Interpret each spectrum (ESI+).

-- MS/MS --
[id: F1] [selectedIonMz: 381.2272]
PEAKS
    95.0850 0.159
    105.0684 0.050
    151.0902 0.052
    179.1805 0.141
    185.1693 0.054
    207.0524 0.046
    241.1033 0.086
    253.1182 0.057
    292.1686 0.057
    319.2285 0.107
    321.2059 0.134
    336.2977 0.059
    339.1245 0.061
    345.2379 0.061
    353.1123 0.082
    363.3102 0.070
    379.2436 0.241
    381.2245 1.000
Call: Ion formula probably C19H34NaO6+. A better scan would help confirm this. Eluted at 389 s.

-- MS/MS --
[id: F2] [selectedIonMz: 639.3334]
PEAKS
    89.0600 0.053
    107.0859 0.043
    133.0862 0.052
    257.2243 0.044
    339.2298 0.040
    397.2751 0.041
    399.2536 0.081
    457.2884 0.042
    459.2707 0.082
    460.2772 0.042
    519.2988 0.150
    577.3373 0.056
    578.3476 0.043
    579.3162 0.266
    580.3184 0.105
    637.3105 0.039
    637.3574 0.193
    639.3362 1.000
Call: Ion formula probably C31H52NaO12+. A better scan would help confirm this. (p = 0.79). Eluted at 392 s.
Assigned peaks: 639.3362 C31H52NaO12+ precursor; 460.2772 C25H41NaO6+•; 459.2707 C25H40NaO6+; 107.0859 C8H11+; 89.0600 C4H9O2+

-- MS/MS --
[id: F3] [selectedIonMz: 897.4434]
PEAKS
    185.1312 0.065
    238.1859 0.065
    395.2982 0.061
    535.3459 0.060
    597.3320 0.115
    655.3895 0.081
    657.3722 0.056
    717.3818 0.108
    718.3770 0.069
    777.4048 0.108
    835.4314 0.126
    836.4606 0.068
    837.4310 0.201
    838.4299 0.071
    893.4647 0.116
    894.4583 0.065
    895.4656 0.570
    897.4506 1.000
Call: Mass differences fit C6H12O6 to 717.3818. Eluted at 391 s.

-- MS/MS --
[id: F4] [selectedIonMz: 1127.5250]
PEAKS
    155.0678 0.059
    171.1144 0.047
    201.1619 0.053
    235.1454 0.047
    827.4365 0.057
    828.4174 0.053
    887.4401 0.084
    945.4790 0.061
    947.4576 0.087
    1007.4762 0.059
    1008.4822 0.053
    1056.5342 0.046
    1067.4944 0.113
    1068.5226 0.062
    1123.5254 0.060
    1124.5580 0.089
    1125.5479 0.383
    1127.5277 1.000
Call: Ion formula probably C53H84NaO24+. (p = 0.58). Eluted at 392 s.
Assigned peaks: 1127.5277 C53H84NaO24+ precursor; 1067.4944 C51H80NaO22+ loss of C2H4O2; 1008.4822 C49H77NaO20+•; 947.4576 C47H72NaO18+; 155.0678 C6H12NaO3+

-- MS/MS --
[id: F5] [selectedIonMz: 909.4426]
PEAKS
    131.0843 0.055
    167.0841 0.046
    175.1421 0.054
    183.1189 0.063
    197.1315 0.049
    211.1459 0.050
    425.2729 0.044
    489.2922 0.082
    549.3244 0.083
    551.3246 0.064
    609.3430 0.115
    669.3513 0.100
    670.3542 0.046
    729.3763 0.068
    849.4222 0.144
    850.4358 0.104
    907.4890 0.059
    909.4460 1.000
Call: Ion formula probably C44H70NaO18+. (p = 0.60). Eluted at 390 s.
Assigned peaks: 909.4460 C44H70NaO18+ precursor; 849.4222 C42H66NaO16+ loss of C2H4O2; 729.3763 C38H58NaO12+; 669.3513 C27H57O18+; 489.2922 C21H45O12+; 425.2729 C20H41O9+; 197.1315 C15H17+; 167.0841 C13H11+; 131.0843 C10H11+

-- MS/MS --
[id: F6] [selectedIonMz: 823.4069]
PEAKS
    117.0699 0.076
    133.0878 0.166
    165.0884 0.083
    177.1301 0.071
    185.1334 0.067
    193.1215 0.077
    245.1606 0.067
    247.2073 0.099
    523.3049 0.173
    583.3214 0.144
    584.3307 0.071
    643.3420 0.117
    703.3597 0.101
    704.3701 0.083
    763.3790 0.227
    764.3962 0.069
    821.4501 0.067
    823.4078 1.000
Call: Ion formula probably C40H64NaO16+. Eluted at 390 s.

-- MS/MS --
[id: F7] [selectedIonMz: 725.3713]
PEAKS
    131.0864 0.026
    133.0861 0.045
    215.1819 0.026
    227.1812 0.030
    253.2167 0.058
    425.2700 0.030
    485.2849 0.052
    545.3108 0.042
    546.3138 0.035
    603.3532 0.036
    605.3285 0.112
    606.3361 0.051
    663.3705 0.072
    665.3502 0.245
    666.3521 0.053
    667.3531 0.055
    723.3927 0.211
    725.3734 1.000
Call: Ion formula probably C35H58NaO14+. A better scan would help confirm this. (p = 0.80). Eluted at 396 s.
Assigned peaks: 725.3734 C35H58NaO14+ precursor; 665.3502 C33H54NaO12+ loss of C2H4O2; 663.3705 C34H56NaO11+ loss of CH2O3; 603.3532 C34H51O9+; 546.3138 C29H47NaO8+•; 545.3108 C29H46NaO8+; 485.2849 C27H42NaO6+; 253.2167 C16H29O2+

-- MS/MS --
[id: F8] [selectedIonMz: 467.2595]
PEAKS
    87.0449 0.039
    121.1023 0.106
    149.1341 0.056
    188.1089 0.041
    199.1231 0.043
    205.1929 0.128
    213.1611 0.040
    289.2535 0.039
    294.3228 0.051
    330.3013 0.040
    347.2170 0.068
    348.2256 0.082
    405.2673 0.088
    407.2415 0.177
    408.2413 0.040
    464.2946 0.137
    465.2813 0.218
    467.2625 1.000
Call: Ion formula probably C23H40NaO8+. A better scan would help confirm this. Eluted at 394 s.

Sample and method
Source: Homo sapiens
Acquired on: maXis
Study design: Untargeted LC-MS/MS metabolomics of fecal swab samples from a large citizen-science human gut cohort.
Material: feces
Extract: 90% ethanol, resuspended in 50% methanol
Clinical group: healthy
Project: AmericanGut3K dataset
Repository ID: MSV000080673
